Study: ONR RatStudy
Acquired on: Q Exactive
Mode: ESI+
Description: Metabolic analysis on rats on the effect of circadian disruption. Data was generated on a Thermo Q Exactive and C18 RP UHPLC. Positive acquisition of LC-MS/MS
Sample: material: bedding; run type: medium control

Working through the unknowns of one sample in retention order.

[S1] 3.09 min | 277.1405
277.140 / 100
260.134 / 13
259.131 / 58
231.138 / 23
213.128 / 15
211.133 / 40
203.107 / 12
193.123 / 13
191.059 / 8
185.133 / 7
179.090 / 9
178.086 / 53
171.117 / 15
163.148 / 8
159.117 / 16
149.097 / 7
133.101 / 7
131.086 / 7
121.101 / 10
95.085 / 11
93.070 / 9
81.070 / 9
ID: Ion formula probably C14H22NaO4+.
Peaks:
- 277.140: C14H22NaO4+ (precursor)
- 259.131: C14H20NaO3+ loss of H2O
- 211.133: C12H19O3+ loss of C2H3NaO
- 203.107: C13H15O2+ loss of CH7NaO2
- 193.123: C12H17O2+ loss of C2H5NaO2
- 185.133: C14H17+ loss of H5NaO4
- 171.117: C13H15+
- 163.148: C12H19+
- 159.117: C12H15+
- 149.097: C10H13O+
- 133.101: C10H13+
- 131.086: C10H11+
- 121.101: C9H13+
- 95.085: C7H11+
- 93.070: C7H9+
- 81.070: C6H9+

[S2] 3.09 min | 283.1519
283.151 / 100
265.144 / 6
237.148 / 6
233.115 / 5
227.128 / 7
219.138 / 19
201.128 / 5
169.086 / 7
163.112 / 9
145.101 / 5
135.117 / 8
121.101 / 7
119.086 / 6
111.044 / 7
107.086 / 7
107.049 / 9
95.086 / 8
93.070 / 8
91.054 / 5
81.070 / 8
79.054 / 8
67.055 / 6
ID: Mass differences fit CH2O2 to 237.148. Formula candidates: C15H23O5+ 0.82. Assuming C15H23O5+: fragment formulas: 265.144 C15H21O4+, 237.148 C14H21O3+, 227.128 C12H19O4+, 219.138 C14H19O2+, 201.128 C14H17O+, 169.086 C9H13O3+, 163.112 C11H15O+, 145.101 C11H13+, 135.117 C10H15+, 121.101 C9H13+, 119.086 C9H11+, 111.044 C6H7O2+, 107.086 C8H11+, 107.049 C7H7O+, 95.086 C7H11+, 93.070 C7H9+, 91.054 C7H7+, 81.070 C6H9+, 79.054 C6H7+, 67.055 C5H7+. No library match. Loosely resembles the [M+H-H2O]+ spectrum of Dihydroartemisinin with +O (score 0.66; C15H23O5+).

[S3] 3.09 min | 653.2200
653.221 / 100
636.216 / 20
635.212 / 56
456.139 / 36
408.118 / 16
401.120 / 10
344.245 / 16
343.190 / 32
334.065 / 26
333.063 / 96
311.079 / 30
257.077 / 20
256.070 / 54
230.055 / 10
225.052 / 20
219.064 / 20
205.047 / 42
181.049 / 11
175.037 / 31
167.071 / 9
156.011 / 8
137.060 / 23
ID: Ion C32H38NaO13+, likely [M+Na]+ of C32H38O13; structure open.
Peaks:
- 653.221: C32H38NaO13+ (precursor)
- 635.212: C32H36NaO12+ loss of H2O
- 408.118: C21H21NaO7+•
- 401.120: C19H22NaO8+
- 257.077: C13H14NaO4+
- 256.070: C13H13NaO4+•
- 230.055: C11H11NaO4+•
- 225.052: C12H10NaO3+
- 219.064: C10H12NaO4+
- 205.047: C9H10NaO4+
- 181.049: C9H9O4+
- 175.037: C8H8NaO3+
- 167.071: C9H11O3+
- 137.060: C8H9O2+

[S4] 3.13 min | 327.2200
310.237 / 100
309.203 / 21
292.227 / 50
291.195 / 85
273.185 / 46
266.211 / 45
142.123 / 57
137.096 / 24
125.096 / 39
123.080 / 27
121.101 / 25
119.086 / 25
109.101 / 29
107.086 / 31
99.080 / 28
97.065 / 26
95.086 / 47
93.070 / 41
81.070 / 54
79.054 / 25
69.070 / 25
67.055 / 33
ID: Low-mass fragments fit 121.101 C9H13+, 119.086 C9H11+, 109.101 C8H13+, 107.086 C8H11+, 95.086 C7H11+, 93.070 C7H9+, 81.070 C6H9+, 79.054 C6H7+, 69.070 C5H9+, 67.055 C5H7+. Formula: undetermined. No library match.

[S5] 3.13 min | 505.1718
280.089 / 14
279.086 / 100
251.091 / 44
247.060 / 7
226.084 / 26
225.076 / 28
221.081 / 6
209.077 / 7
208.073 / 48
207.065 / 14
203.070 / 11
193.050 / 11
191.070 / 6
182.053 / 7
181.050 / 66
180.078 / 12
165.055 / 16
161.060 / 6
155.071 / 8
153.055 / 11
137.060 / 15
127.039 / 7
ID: Ion formula probably C25H29O11+.
Peaks:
- 279.086: C14H15O6+
- 251.091: C13H15O5+
- 247.060: C13H11O5+
- 226.084: C11H14O5+•
- 225.076: C11H13O5+
- 221.081: C12H13O4+
- 208.073: C11H12O4+•
- 207.065: C11H11O4+
- 203.070: C12H11O3+
- 193.050: C10H9O4+
- 191.070: C11H11O3+
- 181.050: C9H9O4+
- 180.078: C10H12O3+•
- 165.055: C9H9O3+
- 161.060: C10H9O2+
- 155.071: C8H11O3+
- 153.055: C8H9O3+
- 137.060: C8H9O2+
- 127.039: C6H7O3+

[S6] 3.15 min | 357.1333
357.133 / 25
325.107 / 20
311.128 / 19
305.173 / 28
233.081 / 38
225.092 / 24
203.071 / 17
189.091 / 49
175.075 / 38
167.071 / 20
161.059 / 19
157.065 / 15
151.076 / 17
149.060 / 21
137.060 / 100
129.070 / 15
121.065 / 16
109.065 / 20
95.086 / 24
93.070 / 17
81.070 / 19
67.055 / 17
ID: Ion formula probably C20H21O6+.
Peaks:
- 357.133: C20H21O6+ (precursor)
- 325.107: C19H17O5+ loss of CH4O
- 311.128: C19H19O4+ loss of CH2O2
- 233.081: C13H13O4+
- 225.092: C15H13O2+
- 203.071: C12H11O3+
- 189.091: C12H13O2+
- 175.075: C11H11O2+
- 167.071: C9H11O3+
- 161.059: C10H9O2+
- 157.065: C11H9O+
- 151.076: C9H11O2+
- 149.060: C9H9O2+
- 137.060: C8H9O2+
- 129.070: C10H9+
- 121.065: C8H9O+
- 109.065: C7H9O+
- 95.086: C7H11+
- 93.070: C7H9+
- 81.070: C6H9+
- 67.055: C5H7+
Chance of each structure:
- 7% Nortrachelogenin, COc1cc(CC2COC(=O)C2(O)Cc2ccc(O)c(OC)c2)ccc1O as [M+H-H2O]+
- 5% 3,4-bis[(4-hydroxy-3-methoxyphenyl)methyl]-2H-furan-5-one, COc1cc(CC2=C(Cc3ccc(O)c(OC)c3)C(=O)OC2)ccc1O as [M+H]+
- 88% not listed

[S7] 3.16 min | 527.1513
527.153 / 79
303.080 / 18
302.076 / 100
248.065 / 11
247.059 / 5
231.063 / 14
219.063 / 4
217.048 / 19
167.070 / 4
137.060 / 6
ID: Ion C25H28NaO11+, likely [M+Na]+ of C25H28O11; structure open.
Peaks:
- 527.153: C25H28NaO11+ (precursor)
- 302.076: C14H15NaO6+•
- 248.065: C11H13NaO5+•
- 247.059: C11H12NaO5+
- 231.063: C11H12NaO4+
- 219.063: C10H12NaO4+
- 217.048: C10H10NaO4+
- 167.070: C9H11O3+
- 137.060: C8H9O2+

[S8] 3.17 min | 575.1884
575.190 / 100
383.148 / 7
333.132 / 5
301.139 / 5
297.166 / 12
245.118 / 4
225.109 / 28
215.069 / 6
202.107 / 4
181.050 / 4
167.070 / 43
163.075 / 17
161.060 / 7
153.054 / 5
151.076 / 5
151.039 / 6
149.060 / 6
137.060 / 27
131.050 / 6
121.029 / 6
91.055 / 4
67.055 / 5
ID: Ion formula probably C30H32NaO10+. This ion alone may not settle the call.
Peaks:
- 575.190: C30H32NaO10+ (precursor)
- 301.139: C16H22NaO4+
- 245.118: C15H17O3+
- 225.109: C10H18NaO4+
- 181.050: C9H9O4+
- 167.070: C9H11O3+
- 163.075: C10H11O2+
- 161.060: C10H9O2+
- 153.054: C8H9O3+
- 151.076: C9H11O2+
- 151.039: C8H7O3+
- 149.060: C9H9O2+
- 137.060: C8H9O2+
- 131.050: C9H7O+
- 121.029: C7H5O2+
- 91.055: C7H7+
- 67.055: C5H7+

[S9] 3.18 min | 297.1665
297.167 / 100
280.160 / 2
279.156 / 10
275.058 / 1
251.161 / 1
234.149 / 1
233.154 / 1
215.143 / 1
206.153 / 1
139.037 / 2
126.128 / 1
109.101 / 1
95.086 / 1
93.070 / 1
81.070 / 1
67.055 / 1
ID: Ion formula probably C14H26NaO5+.
Peaks:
- 297.167: C14H26NaO5+ (precursor)
- 279.156: C14H24NaO4+ loss of H2O
- 251.161: C13H24NaO3+ loss of CH2O2
- 139.037: C5H8NaO3+
- 109.101: C8H13+
- 95.086: C7H11+
- 93.070: C7H9+
- 81.070: C6H9+
- 67.055: C5H7+

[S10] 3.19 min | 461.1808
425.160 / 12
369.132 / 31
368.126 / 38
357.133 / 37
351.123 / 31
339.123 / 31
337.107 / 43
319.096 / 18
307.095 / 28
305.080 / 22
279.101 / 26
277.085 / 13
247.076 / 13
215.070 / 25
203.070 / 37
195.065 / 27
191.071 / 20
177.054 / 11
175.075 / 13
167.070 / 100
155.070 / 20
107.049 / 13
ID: Ion C24H29O9+, likely [M+H]+ of C24H28O9; structure open.
Peaks:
- 425.160: C24H25O7+ loss of 2 H2O
- 369.132: C21H21O6+ loss of C3H8O3
- 368.126: C21H20O6+•
- 357.133: C20H21O6+
- 351.123: C21H19O5+
- 339.123: C20H19O5+
- 279.101: C18H15O3+
- 247.076: C17H11O2+
- 215.070: C13H11O3+
- 203.070: C12H11O3+
- 195.065: C10H11O4+
- 191.071: C11H11O3+
- 177.054: C10H9O3+
- 175.075: C11H11O2+
- 167.070: C9H11O3+
- 155.070: C8H11O3+
- 107.049: C7H7O+

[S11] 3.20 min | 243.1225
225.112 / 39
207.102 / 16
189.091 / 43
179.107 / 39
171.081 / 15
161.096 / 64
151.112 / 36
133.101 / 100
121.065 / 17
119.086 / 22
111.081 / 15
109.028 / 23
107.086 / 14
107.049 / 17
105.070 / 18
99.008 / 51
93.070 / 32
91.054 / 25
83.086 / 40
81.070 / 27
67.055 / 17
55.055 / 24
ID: A weak lead: FA 12:3;O3, C12H18O5, [M+H]+.
Peaks:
- 225.112: C12H17O4+ loss of H2O
- 207.102: C12H15O3+ loss of 2 H2O
- 189.091: C12H13O2+ loss of 3 H2O
- 179.107: C11H15O2+ loss of CH2O2 + H2O
- 171.081: C12H11O+ loss of H8O4
- 161.096: C11H13O+ loss of CH6O4
- 151.112: C10H15O+ loss of C2H4O4
- 133.101: C10H13+
- 121.065: C8H9O+
- 119.086: C9H11+
- 111.081: C7H11O+
- 109.028: C6H5O2+
- 107.086: C8H11+
- 107.049: C7H7O+
- 105.070: C8H9+
- 99.008: C4H3O3+
- 93.070: C7H9+
- 91.054: C7H7+
- 83.086: C6H11+
- 81.070: C6H9+
- 67.055: C5H7+
- 55.055: C4H7+

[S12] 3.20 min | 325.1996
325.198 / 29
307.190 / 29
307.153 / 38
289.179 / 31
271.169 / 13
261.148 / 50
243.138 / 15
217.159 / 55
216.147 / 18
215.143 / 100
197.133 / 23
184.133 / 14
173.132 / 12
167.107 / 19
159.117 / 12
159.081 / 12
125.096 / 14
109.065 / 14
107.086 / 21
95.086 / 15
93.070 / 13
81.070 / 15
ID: Mass differences fit H2O to 307.190, 2 H2O to 289.179, 3 H2O to 271.169. Formula candidates: C18H29O5+ 0.81. Assuming C18H29O5+: fragment formulas: 307.190 C18H27O4+, 289.179 C18H25O3+, 271.169 C18H23O2+, 261.148 C16H21O3+, 243.138 C16H19O2+, 217.159 C15H21O+, 215.143 C15H19O+, 197.133 C15H17+, 173.132 C13H17+, 167.107 C10H15O2+, 159.117 C12H15+, 159.081 C11H11O+, 125.096 C8H13O+, 109.065 C7H9O+, 107.086 C8H11+, 95.086 C7H11+, 93.070 C7H9+, 81.070 C6H9+. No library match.

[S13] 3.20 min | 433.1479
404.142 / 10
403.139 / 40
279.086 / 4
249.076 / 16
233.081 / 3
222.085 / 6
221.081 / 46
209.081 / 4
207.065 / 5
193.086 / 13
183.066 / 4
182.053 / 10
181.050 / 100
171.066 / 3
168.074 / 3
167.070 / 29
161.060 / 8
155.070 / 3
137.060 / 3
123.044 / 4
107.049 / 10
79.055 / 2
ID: Ion C22H25O9+, likely [M+H]+ of C22H24O9; structure open.
Peaks:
- 403.139: C21H23O8+ loss of CH2O
- 249.076: C13H13O5+
- 221.081: C12H13O4+
- 207.065: C11H11O4+
- 193.086: C11H13O3+
- 181.050: C9H9O4+
- 167.070: C9H11O3+
- 161.060: C10H9O2+
- 123.044: C7H7O2+
- 107.049: C7H7O+
Chance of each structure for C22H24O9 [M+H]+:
- 18% C=C(C(=O)c1cc(OC)c(O)c(OC)c1)C(CO)C(=O)c1cc(OC)c(O)c(OC)c1
- 9% COc1cc(C2OC(=O)C3C(c4cc(OC)c(O)c(OC)c4)OCC23)cc(OC)c1O (in silico)
- 73% not listed

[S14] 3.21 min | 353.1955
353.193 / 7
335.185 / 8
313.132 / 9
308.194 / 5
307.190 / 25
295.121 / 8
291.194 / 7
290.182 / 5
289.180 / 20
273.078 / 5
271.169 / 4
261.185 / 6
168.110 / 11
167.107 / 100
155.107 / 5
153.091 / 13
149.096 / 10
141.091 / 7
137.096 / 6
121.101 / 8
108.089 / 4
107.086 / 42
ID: Ion C19H29O6+, likely [M+H]+ of C19H28O6; structure open.
Peaks:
- 353.193: C19H29O6+ (precursor)
- 335.185: C19H27O5+ loss of H2O
- 307.190: C18H27O4+ loss of CH2O2
- 291.194: C18H27O3+ loss of CH2O3
- 289.180: C18H25O3+ loss of CH2O2 + H2O
- 271.169: C18H23O2+ loss of CH6O4
- 261.185: C17H25O2+ loss of C2H4O4
- 167.107: C10H15O2+
- 155.107: C9H15O2+
- 153.091: C9H13O2+
- 149.096: C10H13O+
- 141.091: C8H13O2+
- 137.096: C9H13O+
- 121.101: C9H13+
- 107.086: C8H11+

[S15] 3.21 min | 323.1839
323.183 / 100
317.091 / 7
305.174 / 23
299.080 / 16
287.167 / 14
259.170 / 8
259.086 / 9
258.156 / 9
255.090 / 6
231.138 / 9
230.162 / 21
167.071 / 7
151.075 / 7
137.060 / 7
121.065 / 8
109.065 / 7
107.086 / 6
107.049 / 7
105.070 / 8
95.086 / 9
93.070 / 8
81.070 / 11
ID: Mass differences fit H2O to 305.174. Low-mass fragments fit 107.086 C8H11+, 105.070 C8H9+, 95.086 C7H11+, 93.070 C7H9+, 81.070 C6H9+. Formula: undetermined. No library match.
